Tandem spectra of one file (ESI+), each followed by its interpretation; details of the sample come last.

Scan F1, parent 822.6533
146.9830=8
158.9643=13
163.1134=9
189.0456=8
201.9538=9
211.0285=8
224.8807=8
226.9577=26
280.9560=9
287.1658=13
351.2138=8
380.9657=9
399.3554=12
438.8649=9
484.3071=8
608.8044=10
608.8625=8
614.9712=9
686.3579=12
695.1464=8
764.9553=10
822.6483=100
Ion formula probably C47H89N3O6P+. Another ion of the same compound would help confirm this. It comes off at 6.7 min.

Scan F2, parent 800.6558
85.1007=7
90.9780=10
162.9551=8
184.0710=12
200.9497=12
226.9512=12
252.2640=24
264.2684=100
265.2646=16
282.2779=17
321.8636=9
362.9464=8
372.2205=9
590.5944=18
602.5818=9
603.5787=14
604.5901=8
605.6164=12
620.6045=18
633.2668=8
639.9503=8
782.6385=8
Ion formula probably C46H90NO9+. This scan alone may not settle the call. It comes off at 6.7 min.

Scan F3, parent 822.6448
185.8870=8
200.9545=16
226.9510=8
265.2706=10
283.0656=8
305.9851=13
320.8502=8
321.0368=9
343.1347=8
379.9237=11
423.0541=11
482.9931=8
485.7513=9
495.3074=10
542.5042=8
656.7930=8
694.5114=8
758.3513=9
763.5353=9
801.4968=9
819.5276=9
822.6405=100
Ion formula probably C46H89NNaO9+. Another ion of the same compound would help confirm this. It comes off at 6.7 min.

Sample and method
MS platform: maXis
Study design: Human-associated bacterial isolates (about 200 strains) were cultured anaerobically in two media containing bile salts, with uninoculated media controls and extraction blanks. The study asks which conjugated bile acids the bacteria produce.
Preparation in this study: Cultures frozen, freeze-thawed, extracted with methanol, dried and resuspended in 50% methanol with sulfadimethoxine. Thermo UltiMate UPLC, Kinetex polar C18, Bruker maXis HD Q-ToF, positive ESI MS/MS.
Medium: fecal culture medium with bile salts
Run type: medium control
Method: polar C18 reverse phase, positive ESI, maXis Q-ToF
Time: 72 h anaerobic incubation
Extract: methanol
Strain: Treponema denticola ASLM
Project: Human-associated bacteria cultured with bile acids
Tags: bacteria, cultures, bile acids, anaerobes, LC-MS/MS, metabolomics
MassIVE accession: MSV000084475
